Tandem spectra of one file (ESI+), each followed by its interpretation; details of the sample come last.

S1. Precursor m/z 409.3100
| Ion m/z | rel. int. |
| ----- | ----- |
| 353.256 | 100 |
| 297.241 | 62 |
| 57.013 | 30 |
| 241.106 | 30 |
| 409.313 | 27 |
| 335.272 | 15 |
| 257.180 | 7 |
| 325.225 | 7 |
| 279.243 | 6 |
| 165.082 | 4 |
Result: Ion formula C28H41O2+; adduct and structure open. This scan alone may not settle the call. Some main peaks are unassigned, so the spectrum may be mixed. Eluted at 1128 s.

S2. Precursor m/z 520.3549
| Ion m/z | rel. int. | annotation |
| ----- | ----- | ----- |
| 184.076 | 100 | C12H10NO+ |
| 502.377 | 15 |  |
| 383.346 | 4 |  |
| 159.042 | 3 |  |
| 447.348 | 3 |  |
| 258.124 | 2 |  |
| 461.317 | 2 |  |
| 337.303 | 2 |  |
| 391.228 | 2 |  |
Result: Best ion formula, uncertain: C30H51NO4P+. This ion alone may not settle the call. Estimated probability 0.51. Eluted at 1127 s.

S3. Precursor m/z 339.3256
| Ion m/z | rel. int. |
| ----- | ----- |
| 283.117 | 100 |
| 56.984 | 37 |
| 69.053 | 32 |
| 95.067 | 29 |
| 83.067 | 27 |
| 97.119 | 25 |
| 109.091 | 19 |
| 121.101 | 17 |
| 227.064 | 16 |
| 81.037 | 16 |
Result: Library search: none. No confident formula. Eluted at 1125 s.

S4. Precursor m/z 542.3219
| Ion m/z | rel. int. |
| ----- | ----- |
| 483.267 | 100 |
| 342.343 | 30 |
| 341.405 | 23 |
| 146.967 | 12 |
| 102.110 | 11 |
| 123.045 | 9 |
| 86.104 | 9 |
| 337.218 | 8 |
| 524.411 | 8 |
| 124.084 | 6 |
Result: Ion formula C26H50NNaO7P+; adduct and structure open. This ion alone may not settle the call. Eluted at 1123 s.

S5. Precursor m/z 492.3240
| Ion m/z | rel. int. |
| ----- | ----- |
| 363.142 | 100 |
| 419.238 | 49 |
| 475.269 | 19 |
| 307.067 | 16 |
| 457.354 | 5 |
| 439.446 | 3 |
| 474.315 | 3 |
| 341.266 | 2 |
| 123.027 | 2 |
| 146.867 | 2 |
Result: Best ion formula, uncertain: C28H47NO4P+. This ion alone may not settle the call. Some main peaks are unassigned, so the spectrum may be mixed. Eluted at 1129 s.

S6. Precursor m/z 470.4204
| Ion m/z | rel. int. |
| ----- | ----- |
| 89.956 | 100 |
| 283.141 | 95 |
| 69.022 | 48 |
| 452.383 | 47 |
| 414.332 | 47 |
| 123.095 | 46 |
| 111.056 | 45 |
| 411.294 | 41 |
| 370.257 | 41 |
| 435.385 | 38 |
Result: Best ion formula, uncertain: C28H56NO4+. Eluted at 1125 s.

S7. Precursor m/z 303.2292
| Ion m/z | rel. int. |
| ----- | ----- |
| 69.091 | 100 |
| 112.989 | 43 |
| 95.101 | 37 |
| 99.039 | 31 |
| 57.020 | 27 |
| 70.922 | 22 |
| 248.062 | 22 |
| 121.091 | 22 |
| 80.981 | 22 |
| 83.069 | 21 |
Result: Best ion formula, uncertain: C18H32NaO2+. This ion alone may not settle the call. Some main peaks are unassigned, so the spectrum may be mixed. Eluted at 1129 s.

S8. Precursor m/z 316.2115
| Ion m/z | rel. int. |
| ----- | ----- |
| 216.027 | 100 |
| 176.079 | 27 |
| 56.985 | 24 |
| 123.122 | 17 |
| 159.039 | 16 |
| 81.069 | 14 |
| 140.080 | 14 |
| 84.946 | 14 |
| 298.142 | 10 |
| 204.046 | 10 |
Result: Best ion formula, uncertain: C16H30NO5+. Some main peaks are unassigned, so the spectrum may be mixed. Eluted at 1121 s.

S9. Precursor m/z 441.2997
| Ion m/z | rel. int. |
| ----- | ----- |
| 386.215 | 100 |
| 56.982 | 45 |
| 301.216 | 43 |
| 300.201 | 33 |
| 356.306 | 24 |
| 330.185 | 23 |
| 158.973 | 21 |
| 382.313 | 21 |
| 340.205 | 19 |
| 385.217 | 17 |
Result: Best ion formula, uncertain: C28H41O4+. This scan alone may not settle the call. Some main peaks are unassigned, so the spectrum may be mixed. Eluted at 1127 s.

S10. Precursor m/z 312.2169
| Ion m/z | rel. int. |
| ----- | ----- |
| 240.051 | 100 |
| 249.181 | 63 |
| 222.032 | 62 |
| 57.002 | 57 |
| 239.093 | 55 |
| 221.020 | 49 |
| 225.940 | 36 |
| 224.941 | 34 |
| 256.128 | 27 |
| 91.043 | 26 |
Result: Best ion formula, uncertain: C17H30NO4+. Some main peaks are unassigned, so the spectrum may be mixed. Eluted at 1122 s.

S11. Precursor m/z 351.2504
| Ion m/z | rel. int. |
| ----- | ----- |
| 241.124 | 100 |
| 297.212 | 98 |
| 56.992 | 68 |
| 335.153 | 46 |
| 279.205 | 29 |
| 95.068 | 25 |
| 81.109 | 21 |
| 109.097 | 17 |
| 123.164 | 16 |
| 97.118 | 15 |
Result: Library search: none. No confident formula. Eluted at 1128 s.

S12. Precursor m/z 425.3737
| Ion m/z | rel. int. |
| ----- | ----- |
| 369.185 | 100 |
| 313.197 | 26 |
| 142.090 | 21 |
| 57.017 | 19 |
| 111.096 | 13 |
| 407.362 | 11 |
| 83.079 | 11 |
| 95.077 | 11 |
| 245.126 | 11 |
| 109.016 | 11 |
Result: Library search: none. No confident formula. Mass differences fit H2O to 407.362. Eluted at 1127 s.

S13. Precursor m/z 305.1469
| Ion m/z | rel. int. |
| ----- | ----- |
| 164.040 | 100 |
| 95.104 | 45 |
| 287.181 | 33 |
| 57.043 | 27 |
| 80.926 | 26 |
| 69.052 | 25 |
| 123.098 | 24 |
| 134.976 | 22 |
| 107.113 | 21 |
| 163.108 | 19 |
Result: Best ion formula, uncertain: C14H22N2NaO4+. This ion alone may not settle the call. Some main peaks are unassigned, so the spectrum may be mixed. Eluted at 1121 s.

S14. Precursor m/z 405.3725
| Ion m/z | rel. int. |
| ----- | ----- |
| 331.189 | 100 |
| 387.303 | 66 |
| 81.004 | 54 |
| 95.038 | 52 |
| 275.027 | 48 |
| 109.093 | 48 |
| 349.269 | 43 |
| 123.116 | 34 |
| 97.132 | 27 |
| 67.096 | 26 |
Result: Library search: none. No confident formula. Eluted at 1123 s.

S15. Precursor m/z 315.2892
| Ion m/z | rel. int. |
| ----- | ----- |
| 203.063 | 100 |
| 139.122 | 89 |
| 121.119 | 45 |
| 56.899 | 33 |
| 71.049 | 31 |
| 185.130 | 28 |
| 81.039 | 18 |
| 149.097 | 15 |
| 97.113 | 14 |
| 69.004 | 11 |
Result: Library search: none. No confident formula. Eluted at 1123 s.

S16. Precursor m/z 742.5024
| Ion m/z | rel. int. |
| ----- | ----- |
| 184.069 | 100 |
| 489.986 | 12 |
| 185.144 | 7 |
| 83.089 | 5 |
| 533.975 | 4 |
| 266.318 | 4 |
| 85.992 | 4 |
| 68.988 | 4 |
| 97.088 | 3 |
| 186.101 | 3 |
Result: Best ion formula, uncertain: C40H73NO9P+. Eluted at 1123 s.

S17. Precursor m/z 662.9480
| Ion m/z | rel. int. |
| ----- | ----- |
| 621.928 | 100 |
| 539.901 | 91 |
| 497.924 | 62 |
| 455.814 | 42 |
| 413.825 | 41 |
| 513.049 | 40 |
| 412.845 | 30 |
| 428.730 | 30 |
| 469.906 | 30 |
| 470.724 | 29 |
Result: Reads as inorganic or metal-containing ion. Estimated probability 0.65. Eluted at 1123 s.

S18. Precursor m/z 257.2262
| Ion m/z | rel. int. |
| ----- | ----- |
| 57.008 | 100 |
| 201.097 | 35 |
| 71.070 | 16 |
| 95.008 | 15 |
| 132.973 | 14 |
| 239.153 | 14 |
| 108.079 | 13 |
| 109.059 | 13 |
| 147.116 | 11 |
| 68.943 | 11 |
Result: Best ion formula, uncertain: C19H29+. This ion alone may not settle the call. Some main peaks are unassigned, so the spectrum may be mixed. Eluted at 1126 s.

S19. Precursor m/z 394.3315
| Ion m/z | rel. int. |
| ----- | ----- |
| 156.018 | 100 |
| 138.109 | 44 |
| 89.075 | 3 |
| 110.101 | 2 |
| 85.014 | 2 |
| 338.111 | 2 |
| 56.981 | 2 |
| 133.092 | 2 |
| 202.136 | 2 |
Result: Best ion formula, uncertain: C24H44NO3+. Some main peaks are unassigned, so the spectrum may be mixed. Eluted at 1121 s.

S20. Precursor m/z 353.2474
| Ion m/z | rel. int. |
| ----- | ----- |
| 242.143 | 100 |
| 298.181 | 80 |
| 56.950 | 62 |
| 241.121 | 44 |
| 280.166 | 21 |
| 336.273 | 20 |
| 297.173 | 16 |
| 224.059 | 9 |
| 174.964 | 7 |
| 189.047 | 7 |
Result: Ion formula C24H33O2+; adduct and structure open. This scan alone may not settle the call. Some main peaks are unassigned, so the spectrum may be mixed. Eluted at 1129 s.

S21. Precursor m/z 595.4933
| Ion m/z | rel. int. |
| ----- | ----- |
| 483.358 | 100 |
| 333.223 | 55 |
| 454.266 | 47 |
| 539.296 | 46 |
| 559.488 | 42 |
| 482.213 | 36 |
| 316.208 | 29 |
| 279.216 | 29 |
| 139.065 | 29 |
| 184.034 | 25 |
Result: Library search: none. No confident formula. Eluted at 1128 s.

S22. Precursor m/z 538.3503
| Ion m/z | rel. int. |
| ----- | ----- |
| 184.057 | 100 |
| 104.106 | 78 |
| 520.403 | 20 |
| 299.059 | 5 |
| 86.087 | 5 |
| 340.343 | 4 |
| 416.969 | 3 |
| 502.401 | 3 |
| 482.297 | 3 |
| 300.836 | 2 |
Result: Best ion formula, uncertain: C26H53NO8P+. Eluted at 1129 s.

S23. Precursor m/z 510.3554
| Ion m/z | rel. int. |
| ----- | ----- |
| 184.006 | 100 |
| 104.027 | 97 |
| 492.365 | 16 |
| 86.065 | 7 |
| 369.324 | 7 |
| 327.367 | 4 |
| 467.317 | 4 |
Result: Best ion formula, uncertain: C25H53NO7P+. Eluted at 1129 s.

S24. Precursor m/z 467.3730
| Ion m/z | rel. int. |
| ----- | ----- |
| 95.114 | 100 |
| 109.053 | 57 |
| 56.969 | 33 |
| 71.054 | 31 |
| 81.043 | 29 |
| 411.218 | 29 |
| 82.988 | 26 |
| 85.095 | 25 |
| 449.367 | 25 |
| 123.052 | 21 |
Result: Best ion formula, uncertain: C28H51O5+. This scan alone may not settle the call. Eluted at 1125 s.

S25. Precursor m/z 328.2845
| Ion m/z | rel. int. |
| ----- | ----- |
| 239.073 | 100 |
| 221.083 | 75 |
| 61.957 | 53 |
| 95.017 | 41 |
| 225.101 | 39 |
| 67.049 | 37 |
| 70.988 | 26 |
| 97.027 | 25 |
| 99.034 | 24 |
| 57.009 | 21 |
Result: Best ion formula, uncertain: C19H38NO3+. Some main peaks are unassigned, so the spectrum may be mixed. Eluted at 1123 s.

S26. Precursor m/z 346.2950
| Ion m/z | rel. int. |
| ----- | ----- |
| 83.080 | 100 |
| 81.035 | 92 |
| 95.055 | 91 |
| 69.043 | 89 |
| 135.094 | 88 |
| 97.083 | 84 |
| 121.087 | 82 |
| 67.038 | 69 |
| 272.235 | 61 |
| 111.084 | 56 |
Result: Best ion formula, uncertain: C19H40NO4+. Eluted at 1129 s.

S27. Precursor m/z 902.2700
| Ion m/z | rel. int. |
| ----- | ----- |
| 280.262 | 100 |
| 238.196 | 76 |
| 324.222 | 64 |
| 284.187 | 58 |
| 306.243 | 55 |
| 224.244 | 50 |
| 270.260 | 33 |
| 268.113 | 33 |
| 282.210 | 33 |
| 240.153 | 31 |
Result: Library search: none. No confident formula. Eluted at 1124 s.

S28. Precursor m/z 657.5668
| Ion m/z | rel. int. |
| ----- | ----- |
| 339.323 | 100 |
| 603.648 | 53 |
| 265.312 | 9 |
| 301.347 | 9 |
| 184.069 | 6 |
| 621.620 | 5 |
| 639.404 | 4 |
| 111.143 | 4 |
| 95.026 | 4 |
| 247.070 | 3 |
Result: Best ion formula, uncertain: C39H77O7+. This scan alone may not settle the call. Eluted at 1128 s.

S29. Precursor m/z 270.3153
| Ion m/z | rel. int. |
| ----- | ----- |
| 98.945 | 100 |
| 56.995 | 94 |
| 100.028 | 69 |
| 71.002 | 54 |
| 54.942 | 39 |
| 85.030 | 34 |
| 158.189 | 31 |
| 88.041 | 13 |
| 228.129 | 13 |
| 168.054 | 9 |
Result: Best ion formula, uncertain: C18H40N+. Some main peaks are unassigned, so the spectrum may be mixed. Eluted at 1121 s.

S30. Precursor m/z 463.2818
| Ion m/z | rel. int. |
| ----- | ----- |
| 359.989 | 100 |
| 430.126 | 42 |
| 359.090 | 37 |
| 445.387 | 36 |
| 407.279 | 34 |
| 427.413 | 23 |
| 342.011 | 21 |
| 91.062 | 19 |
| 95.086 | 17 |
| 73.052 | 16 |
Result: Best ion formula, uncertain: C28H40NaO4+. This ion alone may not settle the call. Some main peaks are unassigned, so the spectrum may be mixed. Eluted at 1127 s.

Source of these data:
Organism: Homo sapiens
Acquired on: Orbitrap Eclipse
Method: MS/MS in quadrupole linear ion trap
Material: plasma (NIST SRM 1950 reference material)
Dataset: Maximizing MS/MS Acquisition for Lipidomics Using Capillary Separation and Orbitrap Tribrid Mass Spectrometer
